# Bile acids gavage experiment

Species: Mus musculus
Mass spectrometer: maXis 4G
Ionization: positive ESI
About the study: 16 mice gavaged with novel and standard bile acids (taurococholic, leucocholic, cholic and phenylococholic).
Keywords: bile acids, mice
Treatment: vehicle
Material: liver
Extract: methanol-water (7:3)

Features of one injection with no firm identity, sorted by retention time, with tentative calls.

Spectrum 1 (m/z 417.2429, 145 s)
175.1176  100
417.2454  59 (precursor)
158.0946  47
173.1271  29
86.0979  23
130.0998  22
225.1208  22 (C6H17N4O5+)
156.1113  22
116.0714  21 (C5H10NO2+)
185.0989  19
197.1254  19 (C5H17N4O4+)
271.1811  16 (C15H21N5+•)
136.0583  15
399.2321  14
102.0536  10
215.1397  10 (C10H19N2O3+)
130.0813  9
84.0474  9
116.0494  9 (C8H6N+)
136.0762  8 (C8H10NO+)
176.1185  8
115.0908  8
127.0876  7 (C6H11N2O+)
195.0805  7
204.1234  7 (C9H18NO4+)
369.2310  7
143.1224  7
114.1057  7
323.1798  7
131.1047  7
112.0487  6
147.1120  6
148.0778  6
238.1045  6 (C7H16N3O6+)
252.0942  6 (C6H14N5O6+)
111.0485  6
Assignment: Tentative composition C17H33N6O6+.
Possible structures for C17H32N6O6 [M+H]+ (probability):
  glutamylisoleucylarginine, CCC(C)C(NC(=O)C(N)CCC(=O)O)C(=O)NC(CCCN=C(N)N)C(=O)O, p=0.21
  CC(C)CC(NC(=O)CCC(N)C(=O)O)C(=O)NC(CCCN=C(N)N)C(=O)O, p=0.14
  glutamylleucylarginine, CC(C)CC(NC(=O)C(N)CCC(=O)O)C(=O)NC(CCCN=C(N)N)C(=O)O, p=0.03
  something else, p=0.62

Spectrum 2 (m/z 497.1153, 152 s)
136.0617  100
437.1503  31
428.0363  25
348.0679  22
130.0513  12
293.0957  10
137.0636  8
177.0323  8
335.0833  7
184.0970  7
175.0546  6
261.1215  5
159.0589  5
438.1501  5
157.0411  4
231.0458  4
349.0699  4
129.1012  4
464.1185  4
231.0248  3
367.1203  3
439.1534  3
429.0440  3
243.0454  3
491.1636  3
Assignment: Tentative composition C18H22N6O9P+. This scan alone may not settle the call.
Possible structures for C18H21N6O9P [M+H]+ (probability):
  2-Amino-3-hydroxy-4-methylbenzoyl-AMP, Cc1ccc(C(=O)OP(=O)(O)OCC2OC(n3cnc4c(N)ncnc43)C(O)C2O)c(N)c1O, p=0.28
  Cc1ncc(COP(=O)(O)OC2C(CO)OC(n3cnc4c(N)ncnc43)C2O)c(C=O)c1O, p=0.05
  something else, p=0.67

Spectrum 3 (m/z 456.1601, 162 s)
412.1721  100 (C19H22N7O4+ loss of CO2)
456.1629  97 (precursor)
410.1532  40
413.1730  38
327.1120  15
394.1556  12
326.1352  12
136.0599  11 (C4H10NO4+)
328.1238  9
411.1651  9
180.0868  9 (C6H14NO5+)
395.1600  9
264.0871  8
147.0861  6
110.0724  6 (C5H8N3+)
183.1180  5 (C14H15+)
84.0502  5
129.1042  4
169.0957  4
367.1403  4 (C19H19N4O4+ loss of CH3N3O2)
191.0778  4 (C5H11N4O4+)
112.0924  4
238.0942  4 (C9H12N5O3+)
195.1106  4
440.6835  4
145.0479  4
270.1098  4
309.1075  4
242.1046  4
414.1711  4
203.0577  4
217.0887  4
289.9123  4
157.1044  4
224.1457  4
315.1432  4
Assignment: Tentative composition C20H22N7O6+. This scan alone may not settle the call.

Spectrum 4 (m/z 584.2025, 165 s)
325.0979  100
147.0567  55
231.0369  30
454.1418  27
327.0905  21 (C15H19O6S+)
177.0310  20
199.0718  17 (C8H11N2O4+)
437.1513  17
181.0461  15
254.0664  14
205.0439  13 (C10H9N2OS+)
566.1899  12
155.0797  11 (C5H9N5O+•)
584.1989  10
189.0913  10 (C12H13O2+)
261.1226  10
277.1222  10
306.0768  10
136.0592  9
379.1064  9 (C15H23O9S+)
150.0762  9 (C5H12NO4+)
293.0973  9
514.7436  8
187.1090  8 (C8H15N2O3+)
284.0750  8
201.0990  8 (C7H13N4O3+)
326.1060  8 (C15H20NO5S+)
509.1676  7
326.0804  7 (C13H16N3O5S+)
288.0772  7
242.1089  7
308.0670  7
180.1146  7
397.1721  7
488.2535  6 (C21H38N5O6S+ loss of O4S)
294.0961  6
Assignment: Likely formula C21H37N5O10S2 ([M+H]+, ion C21H38N5O10S2+). This scan alone may not settle the call.
Possible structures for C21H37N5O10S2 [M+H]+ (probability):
  CC(C)(CO)C(O)C(=O)NCCC(=O)NCCSSCC(NC(=O)CCC(N)C(=O)O)C(=O)NCC(=O)O (in silico), p=0.16
  something else, p=0.84

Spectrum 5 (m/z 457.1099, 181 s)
243.0864  100
359.1362  51 (C17H19N4O5+ from *CC(O)C(O)C(O)Cn1c2nc(=O)nc(O)c-2nc2cc(C)c(C)cc21)
216.0755  25 (C4H15N3O5P+)
341.1178  21
244.0918  14
172.0837  13
377.1383  13
191.0855  12 (C15H11+)
396.0881  12
439.1028  12 (C17H20N4O8P+ loss of H2O)
129.1047  12
84.0805  12 (C5H10N+)
342.1328  12
226.1221  11
218.0942  11
209.1055  10
235.1234  10 (C16H15N2+)
396.1160  10
288.1341  10 (C15H18N3O3+)
157.0757  9 (C10H9N2+)
136.0740  9
190.0996  9
252.1113  9
457.1056  8
127.0871  8 (C6H11N2O+)
84.0467  8
316.1259  8
152.1010  8
304.1701  8
143.0708  7 (C7H11O3+)
285.0974  7
106.0509  7 (C3H8NO3+)
123.0616  7
151.0879  7
184.1031  7
226.0084  7
Assignment: [M+H]+ of C17H21N4O9P, probably flavin mononucleotide, Cc1cc2nc3c(O)nc(=O)nc-3n(CC(O)C(O)C(O)COP(=O)(O)O)c2cc1C.
Possible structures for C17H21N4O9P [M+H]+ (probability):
  flavin mononucleotide, Cc1cc2nc3c(O)nc(=O)nc-3n(CC(O)C(O)C(O)COP(=O)(O)O)c2cc1C, p=0.75
  Cc1cc2nc3c(=O)[nH]c(=O)nc-3n(CC(O)C(OP(=O)(O)O)C(O)CO)c2cc1C, p=0.08
  Cc1cc2nc3c(=O)[nH]c(=O)nc-3n(CC(O)C(O)C(CO)OP(=O)(O)O)c2cc1C, p=0.05
  Cc1ccc2c(nc3c(=O)[nH]c(=O)nc-3n2CC(O)C(O)C(O)COP(=O)(O)O)c1C, p=0.05
  something else, p=0.07

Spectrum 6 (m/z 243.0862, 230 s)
172.0880  100 (C10H10N3+ loss of C2HNO2)
145.0754  48 (C9H9N2+ loss of C3H2N2O2)
198.0654  45
216.0788  35
170.0714  34 (C10H8N3+ loss of C2H3NO2)
130.0670  23
103.0546  23 (C8H7+)
199.0675  15
116.0507  14 (C8H6N+)
157.0650  12
104.0562  11
128.0524  11
200.0772  11
146.0791  9
173.0965  8
217.0882  8
171.0711  7
182.0704  6
77.0405  6
118.0484  6
104.0379  6
138.9854  6
118.0693  5
172.0614  5
173.0637  5
146.0580  5
153.0378  4
158.0687  4
Assignment: Tentatively lumichrome, Cc1cc2nc3[nH]c(=O)[nH]c(=O)c3nc2cc1C (C12H10N4O2, [M+H]+). Likely class: Pteridines and derivatives. This scan alone may not settle the call.
Possible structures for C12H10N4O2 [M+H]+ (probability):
  lumichrome, Cc1cc2nc3[nH]c(=O)[nH]c(=O)c3nc2cc1C, p=0.60
  8,9-dimethyl-1H-pyrimido[5,4-c]cinnoline-2,4-dione, Cc1cc2nnc3c(=O)[nH]c(=O)[nH]c3c2cc1C, p=0.07
  Cc1cc2nc3[nH]c(=O)c(=O)[nH]c3nc2cc1C, p=0.05
  6,9-dimethyl-1H-benzo[g]pteridine-2,4-dione, Cc1ccc(C)c2nc3c(=O)[nH]c(=O)[nH]c3nc12, p=0.05
  something else, p=0.23

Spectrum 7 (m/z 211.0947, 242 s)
105.0345  100 (C7H5O+ benzoyl)
77.0390  29 (C6H5+ phenyl)
106.0405  23
149.0550  15
148.9793  6
160.8893  5
Assignment: [M+H]+ of C11H14O4, probably 2-(2-Hydroxyethoxy)ethyl benzoate, O=C(OCCOCCO)c1ccccc1.
Possible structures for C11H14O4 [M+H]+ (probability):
  2-(2-Hydroxyethoxy)ethyl benzoate, O=C(OCCOCCO)c1ccccc1, p=0.73
  something else, p=0.27

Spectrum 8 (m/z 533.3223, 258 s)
126.0232  100 (C2H8NO3S+)
462.2717  74
480.2763  46 (C26H42NO5S+ loss of 2 H2O + NH3)
337.2505  40 (C19H33N2O3+)
463.2654  39 (C25H39N2O4S+ loss of CH10O3)
159.1143  34
173.1375  30
147.1182  25
208.0635  23
319.2361  22
481.2806  22
199.1467  21
213.1655  20 (C16H21+)
355.2624  20 (C24H35O2+)
209.1336  17 (C16H17+)
161.1333  14 (C12H17+)
338.2577  14 (C19H34N2O3+•)
241.1605  14 (C17H21O+)
185.1337  13 (C14H17+)
288.1224  13 (C16H18NO4+)
333.0613  13
175.1496  13
309.2539  12 (C18H33N2O2+)
177.1244  12 (C7H17N2O3+)
263.1768  11 (C15H23N2O2+)
215.1745  10
356.2613  10
310.2626  10
464.2602  10
189.1290  10
162.1346  9
248.0975  9
187.1481  8 (C14H19+)
209.0668  8
227.1420  8
227.1680  8
Assignment: Tentatively taurohyocholic acid, CC(CCC(=O)NCCS(=O)(=O)O)C1CCC2C3C(O)C(O)C4CC(O)CCC4(C)C3CCC12C (C26H45NO7S, [M+NH4]+).
Possible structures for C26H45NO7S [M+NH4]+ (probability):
  taurohyocholic acid, CC(CCC(=O)NCCS(=O)(=O)O)C1CCC2C3C(O)C(O)C4CC(O)CCC4(C)C3CCC12C, p=0.65
  CC(CCC(=O)NCCS(=O)(=O)O)C1CCC2C3(O)CCC4CC(O)CCC4(C)C3CC(O)C12C, p=0.05
  something else, p=0.30

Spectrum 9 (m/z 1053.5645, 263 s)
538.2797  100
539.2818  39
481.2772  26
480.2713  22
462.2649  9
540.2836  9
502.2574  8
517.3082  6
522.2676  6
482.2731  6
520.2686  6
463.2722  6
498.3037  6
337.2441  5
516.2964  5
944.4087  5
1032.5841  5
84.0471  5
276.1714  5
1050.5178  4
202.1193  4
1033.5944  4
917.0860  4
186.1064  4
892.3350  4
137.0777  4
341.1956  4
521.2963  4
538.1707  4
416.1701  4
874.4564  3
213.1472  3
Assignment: Composition C52H90N2NaO14S2+; not identified further. Some main peaks are unassigned, so the spectrum may be mixed.

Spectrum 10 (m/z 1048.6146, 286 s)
498.2860  100
516.2971  73
480.2756  69
462.2651  40
1031.5901  33 (C52H91N2O14S2+ loss of NH3)
517.2990  29
538.2751  27
533.3251  26
1032.5901  25 (C51H90N3O14S2+ loss of CH4)
499.2937  23
463.2680  21
481.2838  20
482.2791  9
1033.5872  8
518.3041  6
1013.6058  5
534.3298  5
535.3196  5
539.2964  4
1034.6266  4
464.2669  4
337.2590  4
501.3003  3
560.2735  3
186.0883  3
274.0966  3
Assignment: Tentative composition C52H94N3O14S2+. Another ion of the same compound would help confirm this.

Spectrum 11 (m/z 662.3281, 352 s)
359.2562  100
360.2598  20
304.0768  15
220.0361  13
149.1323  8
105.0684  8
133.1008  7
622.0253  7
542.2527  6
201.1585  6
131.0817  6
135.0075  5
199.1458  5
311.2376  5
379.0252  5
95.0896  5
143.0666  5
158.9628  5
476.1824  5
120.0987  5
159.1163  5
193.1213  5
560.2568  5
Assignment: Low-mass fragments fit 149.1323 C11H17+, 133.1008 C10H13+, 131.0817 C5H11N2O2+. No confident formula. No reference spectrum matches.

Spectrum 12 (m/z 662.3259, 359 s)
188.0914  100 (C8H14NO4+)
359.2599  63 (C23H35O3+)
152.0704  38 (C8H10NO2+)
140.0737  30
360.2599  29
122.0600  24 (C7H8NO+)
220.0367  24 (C7H11NO5P+)
578.2865  23
107.0898  15
359.2189  12 (C15H36O7P+)
159.1169  11 (C12H15+)
206.0975  11 (C15H12N+)
134.0594  11 (C8H8NO+)
93.0729  9
276.0563  9
361.2626  8
626.3016  8
294.0799  8
106.0662  8 (C7H8N+)
560.2687  8
91.0489  8
133.1061  8
590.2875  8 (C31H45NO8P+ loss of H8O4)
157.0979  7
189.0938  7
129.0584  7
143.0840  7
202.1661  6
109.0352  6
131.0870  6
542.2567  6
109.0625  6
134.1121  6
147.1119  6
175.0261  6
177.9990  5 (C4H4NO7+)
Assignment: Tentative composition C31H53NO12P+.
Possible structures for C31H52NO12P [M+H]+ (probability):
  CCC=CCC=CCC=CCC=CCC=CCCCC(=O)OCC(O)COP(=O)(O)OCCNCC1(O)OCC(O)C(O)C1O (in silico), p=0.11
  CCC=CCC=CCC=CCC=CCC=CCCCC(=O)OC(CO)COP(=O)(O)OCCNCC1(O)OCC(O)C(O)C1O (in silico), p=0.05
  something else, p=0.84

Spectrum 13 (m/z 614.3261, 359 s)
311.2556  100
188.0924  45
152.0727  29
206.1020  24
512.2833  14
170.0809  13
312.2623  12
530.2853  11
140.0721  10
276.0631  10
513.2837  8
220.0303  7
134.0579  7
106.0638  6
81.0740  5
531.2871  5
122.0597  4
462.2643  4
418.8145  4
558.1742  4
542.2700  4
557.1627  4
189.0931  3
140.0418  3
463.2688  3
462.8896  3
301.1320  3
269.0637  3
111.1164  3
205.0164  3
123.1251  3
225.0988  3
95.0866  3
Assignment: Likely formula C27H52NO12P ([M+H]+, ion C27H53NO12P+).

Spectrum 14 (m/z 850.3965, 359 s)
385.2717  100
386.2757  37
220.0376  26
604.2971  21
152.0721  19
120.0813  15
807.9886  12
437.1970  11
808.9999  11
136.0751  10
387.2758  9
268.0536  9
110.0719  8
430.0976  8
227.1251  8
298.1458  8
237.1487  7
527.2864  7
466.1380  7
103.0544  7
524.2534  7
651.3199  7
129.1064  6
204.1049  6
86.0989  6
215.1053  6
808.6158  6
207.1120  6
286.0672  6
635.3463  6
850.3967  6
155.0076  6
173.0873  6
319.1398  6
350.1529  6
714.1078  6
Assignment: Low-mass fragments fit 120.0813 C8H10N+, 103.0544 C8H7+. No confident formula. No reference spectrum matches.

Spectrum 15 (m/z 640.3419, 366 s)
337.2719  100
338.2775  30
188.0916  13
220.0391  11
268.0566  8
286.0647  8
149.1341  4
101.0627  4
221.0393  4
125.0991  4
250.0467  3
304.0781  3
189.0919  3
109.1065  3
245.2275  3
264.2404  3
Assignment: Composition C29H55NO12P+; not identified further. This scan alone may not settle the call.

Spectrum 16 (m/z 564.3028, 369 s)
505.2315  100 (C25H39NaO7P+ loss of C3H9N)
104.1081  38 (C5H14NO+)
506.2380  30
184.0727  29
146.9815  24 (C2H5NaO4P+)
359.2554  9 (C21H36NaO3+)
507.2386  5
564.3007  5 (precursor)
381.2418  5
129.0582  3
Assignment: Likely the lipid LPC 20:5 (C28H48NO7P, [M+Na]+).
